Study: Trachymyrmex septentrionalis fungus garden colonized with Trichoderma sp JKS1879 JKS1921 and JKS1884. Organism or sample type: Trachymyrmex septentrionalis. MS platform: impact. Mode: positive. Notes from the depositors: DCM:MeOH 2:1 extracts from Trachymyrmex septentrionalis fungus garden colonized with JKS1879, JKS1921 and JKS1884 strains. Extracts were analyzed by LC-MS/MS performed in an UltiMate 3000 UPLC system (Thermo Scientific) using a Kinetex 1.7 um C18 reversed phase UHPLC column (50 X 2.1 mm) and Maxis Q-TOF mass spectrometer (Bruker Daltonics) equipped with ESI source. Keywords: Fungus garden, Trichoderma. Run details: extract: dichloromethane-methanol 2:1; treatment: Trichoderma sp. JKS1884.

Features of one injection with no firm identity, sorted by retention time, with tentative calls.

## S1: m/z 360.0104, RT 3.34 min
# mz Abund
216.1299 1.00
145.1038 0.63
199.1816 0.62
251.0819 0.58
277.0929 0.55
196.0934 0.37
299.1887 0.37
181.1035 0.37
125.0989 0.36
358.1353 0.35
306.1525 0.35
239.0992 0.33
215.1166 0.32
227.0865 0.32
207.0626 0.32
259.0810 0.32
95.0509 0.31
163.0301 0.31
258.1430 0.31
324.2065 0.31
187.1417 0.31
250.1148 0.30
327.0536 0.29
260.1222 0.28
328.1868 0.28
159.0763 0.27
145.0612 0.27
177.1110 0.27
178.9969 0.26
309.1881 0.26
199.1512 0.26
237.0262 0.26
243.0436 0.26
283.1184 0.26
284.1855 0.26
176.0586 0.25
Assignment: Low-mass fragments fit 145.0612 C5H9N2O3+, 95.0509 C6H7O+. No confident formula. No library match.

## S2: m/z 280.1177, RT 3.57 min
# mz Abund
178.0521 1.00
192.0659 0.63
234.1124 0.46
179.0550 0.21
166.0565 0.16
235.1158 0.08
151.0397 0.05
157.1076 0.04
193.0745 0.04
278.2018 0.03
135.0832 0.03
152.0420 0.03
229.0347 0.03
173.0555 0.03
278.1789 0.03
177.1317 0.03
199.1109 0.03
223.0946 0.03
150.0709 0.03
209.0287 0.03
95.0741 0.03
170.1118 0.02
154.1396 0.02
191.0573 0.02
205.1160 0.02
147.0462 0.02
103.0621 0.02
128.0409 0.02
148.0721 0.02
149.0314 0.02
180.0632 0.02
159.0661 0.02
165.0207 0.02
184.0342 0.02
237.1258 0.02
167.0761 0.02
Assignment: Candidate ion formulas, none certain: C14H18NO5+ (score 0.88, explains 48%). The first would be C14H17NO5 as [M+H]+. Assuming C14H18NO5+: fragment formulas: 234.1124 C13H16NO3+, 192.0659 C10H10NO3+, 178.0521 C9H8NO3+, 151.0397 C8H7O3+. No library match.

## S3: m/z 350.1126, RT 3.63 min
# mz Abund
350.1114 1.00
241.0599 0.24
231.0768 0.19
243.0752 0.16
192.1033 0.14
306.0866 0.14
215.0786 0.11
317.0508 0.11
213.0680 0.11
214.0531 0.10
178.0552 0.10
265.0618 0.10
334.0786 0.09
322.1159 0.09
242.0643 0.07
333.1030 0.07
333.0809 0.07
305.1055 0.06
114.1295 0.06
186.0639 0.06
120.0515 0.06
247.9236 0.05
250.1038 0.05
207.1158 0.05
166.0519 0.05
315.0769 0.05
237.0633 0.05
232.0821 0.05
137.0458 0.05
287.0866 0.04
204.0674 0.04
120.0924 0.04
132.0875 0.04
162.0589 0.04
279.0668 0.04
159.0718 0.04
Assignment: Neutral losses: H2O + NH3 to 315.0769. Low-mass fragments fit 114.1295 C7H16N+. No confident formula. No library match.

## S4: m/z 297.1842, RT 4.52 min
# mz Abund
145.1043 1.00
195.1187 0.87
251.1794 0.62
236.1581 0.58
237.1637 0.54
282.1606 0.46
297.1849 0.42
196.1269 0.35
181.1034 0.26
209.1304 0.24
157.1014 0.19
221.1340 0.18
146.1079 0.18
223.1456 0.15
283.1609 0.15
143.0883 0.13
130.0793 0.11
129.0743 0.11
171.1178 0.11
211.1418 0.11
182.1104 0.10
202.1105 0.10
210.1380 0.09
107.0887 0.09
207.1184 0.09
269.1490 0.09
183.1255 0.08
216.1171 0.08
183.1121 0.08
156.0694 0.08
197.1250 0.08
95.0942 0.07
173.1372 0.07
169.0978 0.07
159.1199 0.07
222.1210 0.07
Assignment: Ion formula C20H25O2+; adduct and structure open. Confidence 1.00.
Peaks: 297.1849 = precursor; 251.1794 = C19H23+ loss of CH2O2; 237.1637 = C18H21+ loss of C2H4O2; 236.1581 = C18H20+•; 221.1340 = C17H17+ loss of C3H8O2; 207.1184 = C16H15+ loss of C4H10O2; 196.1269 = C15H16+•; 195.1187 = C15H15+; 182.1104 = C14H14+•; 181.1034 = C14H13+; 171.1178 = C13H15+; 157.1014 = C12H13+; 130.0793 = C10H10+•

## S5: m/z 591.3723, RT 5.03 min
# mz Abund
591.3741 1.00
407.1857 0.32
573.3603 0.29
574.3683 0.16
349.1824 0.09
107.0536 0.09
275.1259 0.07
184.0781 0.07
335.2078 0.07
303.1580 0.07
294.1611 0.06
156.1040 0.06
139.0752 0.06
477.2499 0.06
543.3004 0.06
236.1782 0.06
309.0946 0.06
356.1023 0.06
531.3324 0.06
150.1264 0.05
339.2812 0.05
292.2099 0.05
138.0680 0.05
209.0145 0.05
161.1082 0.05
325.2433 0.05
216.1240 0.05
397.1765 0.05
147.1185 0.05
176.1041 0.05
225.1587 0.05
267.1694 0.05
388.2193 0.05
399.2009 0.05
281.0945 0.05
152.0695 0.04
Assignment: Low-mass fragments fit 156.1040 C8H14NO2+, 147.1185 C11H15+. No confident formula. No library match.

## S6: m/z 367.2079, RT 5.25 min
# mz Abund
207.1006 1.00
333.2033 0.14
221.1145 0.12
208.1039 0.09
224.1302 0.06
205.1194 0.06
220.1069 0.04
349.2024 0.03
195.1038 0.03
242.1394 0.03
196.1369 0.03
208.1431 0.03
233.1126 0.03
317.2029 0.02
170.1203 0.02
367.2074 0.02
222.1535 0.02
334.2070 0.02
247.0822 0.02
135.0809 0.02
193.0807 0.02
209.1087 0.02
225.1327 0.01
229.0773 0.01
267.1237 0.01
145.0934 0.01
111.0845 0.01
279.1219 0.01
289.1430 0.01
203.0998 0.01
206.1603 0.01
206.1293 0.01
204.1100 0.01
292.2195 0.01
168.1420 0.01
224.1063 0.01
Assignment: A weak lead: FA 18:2;O4, C18H32O6, [M+Na]+. Confidence 0.53.
Peaks: 367.2074 = precursor; 221.1145 = C11H18NaO3+; 207.1006 = C10H16NaO3+; 205.1194 = C11H18NaO2+

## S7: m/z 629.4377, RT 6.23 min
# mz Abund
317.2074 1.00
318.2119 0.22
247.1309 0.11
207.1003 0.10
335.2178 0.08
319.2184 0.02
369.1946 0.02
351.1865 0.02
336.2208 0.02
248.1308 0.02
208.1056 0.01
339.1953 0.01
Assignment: Best ion formula, uncertain: C36H62NaO7+. Another ion of the same compound would help confirm this.

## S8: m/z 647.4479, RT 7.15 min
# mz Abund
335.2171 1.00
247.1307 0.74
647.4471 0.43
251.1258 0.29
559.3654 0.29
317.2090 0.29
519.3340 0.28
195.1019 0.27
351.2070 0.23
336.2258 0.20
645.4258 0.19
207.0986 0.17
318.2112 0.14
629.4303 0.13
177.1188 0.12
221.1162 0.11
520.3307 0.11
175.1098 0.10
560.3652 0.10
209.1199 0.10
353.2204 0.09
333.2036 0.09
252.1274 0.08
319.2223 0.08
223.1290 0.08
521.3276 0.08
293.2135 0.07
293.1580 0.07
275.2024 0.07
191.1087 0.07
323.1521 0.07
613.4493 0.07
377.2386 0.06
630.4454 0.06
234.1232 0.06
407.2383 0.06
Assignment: Best ion formula, uncertain: C36H64NaO8+. This spectrum alone may not be enough to confirm it. Confidence 0.56.
Peaks: 647.4471 = precursor; 559.3654 = C31H52NaO7+ loss of C5H12O; 519.3340 = C28H48NaO7+; 353.2204 = C16H33O8+; 333.2036 = C18H30NaO4+; 323.1521 = C17H23O6+; 317.2090 = C18H30NaO3+; 293.2135 = C18H29O3+; 275.2024 = C18H27O2+; 251.1258 = C12H20NaO4+; 247.1307 = C13H20NaO3+; 221.1162 = C11H18NaO3+; 209.1199 = C12H17O3+; 195.1019 = C11H15O3+; 191.1087 = C12H15O2+; 175.1098 = C10H16NaO+

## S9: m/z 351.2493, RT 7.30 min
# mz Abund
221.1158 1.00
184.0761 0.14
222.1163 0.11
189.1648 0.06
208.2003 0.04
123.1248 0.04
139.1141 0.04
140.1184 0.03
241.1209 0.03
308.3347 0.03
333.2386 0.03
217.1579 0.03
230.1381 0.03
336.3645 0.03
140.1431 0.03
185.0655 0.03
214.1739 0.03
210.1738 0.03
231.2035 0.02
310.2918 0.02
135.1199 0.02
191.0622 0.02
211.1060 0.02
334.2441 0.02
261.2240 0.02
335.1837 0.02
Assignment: Candidate ion formulas, none certain: C16H35N2O6+ (score 0.19, explains 42%). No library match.

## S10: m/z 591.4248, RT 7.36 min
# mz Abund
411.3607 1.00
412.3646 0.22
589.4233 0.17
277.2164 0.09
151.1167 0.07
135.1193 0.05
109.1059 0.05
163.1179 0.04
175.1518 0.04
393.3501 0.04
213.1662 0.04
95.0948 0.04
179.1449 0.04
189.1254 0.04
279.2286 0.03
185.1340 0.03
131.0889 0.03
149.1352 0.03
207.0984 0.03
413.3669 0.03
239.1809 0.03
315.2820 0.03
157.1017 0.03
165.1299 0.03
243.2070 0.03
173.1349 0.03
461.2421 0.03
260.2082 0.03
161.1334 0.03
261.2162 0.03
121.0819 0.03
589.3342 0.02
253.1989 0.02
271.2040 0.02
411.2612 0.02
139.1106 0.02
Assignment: Ion formula C35H59O7+; adduct and structure open. This scan alone may not settle the call.

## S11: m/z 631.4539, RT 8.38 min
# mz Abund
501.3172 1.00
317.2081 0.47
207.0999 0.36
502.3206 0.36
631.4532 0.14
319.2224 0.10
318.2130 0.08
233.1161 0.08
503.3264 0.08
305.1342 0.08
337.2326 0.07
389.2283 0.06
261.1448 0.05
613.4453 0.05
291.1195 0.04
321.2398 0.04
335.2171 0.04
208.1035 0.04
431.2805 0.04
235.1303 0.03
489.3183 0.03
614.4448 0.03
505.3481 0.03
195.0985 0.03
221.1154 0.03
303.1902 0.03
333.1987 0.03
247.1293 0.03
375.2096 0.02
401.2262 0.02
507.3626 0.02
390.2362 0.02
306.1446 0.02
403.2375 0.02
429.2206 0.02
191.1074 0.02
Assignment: No confident formula. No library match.

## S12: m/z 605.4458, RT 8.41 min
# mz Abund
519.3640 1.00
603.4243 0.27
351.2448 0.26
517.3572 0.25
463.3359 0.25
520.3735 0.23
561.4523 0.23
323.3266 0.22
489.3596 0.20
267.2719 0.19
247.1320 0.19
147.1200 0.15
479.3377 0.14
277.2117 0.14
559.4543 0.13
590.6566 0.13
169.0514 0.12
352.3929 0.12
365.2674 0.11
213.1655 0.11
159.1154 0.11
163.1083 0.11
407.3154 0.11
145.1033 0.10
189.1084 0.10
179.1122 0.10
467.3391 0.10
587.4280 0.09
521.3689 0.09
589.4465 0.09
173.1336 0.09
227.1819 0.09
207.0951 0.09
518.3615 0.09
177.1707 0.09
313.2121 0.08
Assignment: Low-mass fragments fit 173.1336 C13H17+. No confident formula. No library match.

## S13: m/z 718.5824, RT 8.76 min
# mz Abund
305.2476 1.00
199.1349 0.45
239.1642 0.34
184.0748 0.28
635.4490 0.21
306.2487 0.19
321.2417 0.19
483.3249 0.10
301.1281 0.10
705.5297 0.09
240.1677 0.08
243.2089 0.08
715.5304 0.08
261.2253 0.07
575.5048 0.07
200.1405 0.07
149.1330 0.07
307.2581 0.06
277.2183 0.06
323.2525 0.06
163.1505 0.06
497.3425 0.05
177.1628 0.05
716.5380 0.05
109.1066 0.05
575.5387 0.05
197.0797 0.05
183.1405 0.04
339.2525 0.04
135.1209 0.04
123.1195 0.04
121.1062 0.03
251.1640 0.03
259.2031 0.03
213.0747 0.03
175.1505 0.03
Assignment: Best ion formula, uncertain: C40H80NO9+. This spectrum alone may not be enough to confirm it. Confidence 0.51.
Peaks: 575.5387 = C38H71O3+; 575.5048 = C37H67O4+; 339.2525 = C20H35O4+; 321.2417 = C20H33O3+; 305.2476 = C20H33O2+; 301.1281 = C14H21O7+; 277.2183 = C18H29O2+; 239.1642 = C14H23O3+; 199.1349 = C11H19O3+; 184.0748 = C9H12O4+•; 149.1330 = C11H17+

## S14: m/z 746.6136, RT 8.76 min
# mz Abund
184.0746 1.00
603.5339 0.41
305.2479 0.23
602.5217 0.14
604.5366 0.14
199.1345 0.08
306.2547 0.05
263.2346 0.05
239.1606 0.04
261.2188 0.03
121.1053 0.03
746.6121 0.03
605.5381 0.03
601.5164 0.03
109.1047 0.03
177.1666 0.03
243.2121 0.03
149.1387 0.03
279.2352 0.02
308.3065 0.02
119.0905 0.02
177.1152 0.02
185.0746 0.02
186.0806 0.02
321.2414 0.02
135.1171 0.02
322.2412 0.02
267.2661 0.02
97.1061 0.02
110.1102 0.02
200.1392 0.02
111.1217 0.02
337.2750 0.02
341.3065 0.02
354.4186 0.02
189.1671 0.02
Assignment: Best ion formula, uncertain: C41H85N3O6P+. Confidence 0.58.
Peaks: 306.2547 = C18H32N3O+; 305.2479 = C20H33O2+; 263.2346 = C13H31N2O3+; 199.1345 = C11H19O3+; 184.0746 = C5H15NO4P+

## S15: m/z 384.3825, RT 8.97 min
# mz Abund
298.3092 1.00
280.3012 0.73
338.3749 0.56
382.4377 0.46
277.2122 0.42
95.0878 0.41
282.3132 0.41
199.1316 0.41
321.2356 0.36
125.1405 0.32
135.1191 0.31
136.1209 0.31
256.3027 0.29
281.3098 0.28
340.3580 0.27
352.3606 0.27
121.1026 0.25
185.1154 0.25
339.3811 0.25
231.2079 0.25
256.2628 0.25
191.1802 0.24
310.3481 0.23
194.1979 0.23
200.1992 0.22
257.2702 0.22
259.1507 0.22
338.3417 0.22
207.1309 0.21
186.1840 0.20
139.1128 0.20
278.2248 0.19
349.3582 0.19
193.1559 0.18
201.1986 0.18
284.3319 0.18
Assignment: Best ion formula, uncertain: C24H50NO2+.

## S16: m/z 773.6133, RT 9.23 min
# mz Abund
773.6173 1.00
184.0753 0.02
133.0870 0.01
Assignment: A weak lead: SM 38:2;O3, C43H85N2O7P, [M+H]+. Confidence 0.54.
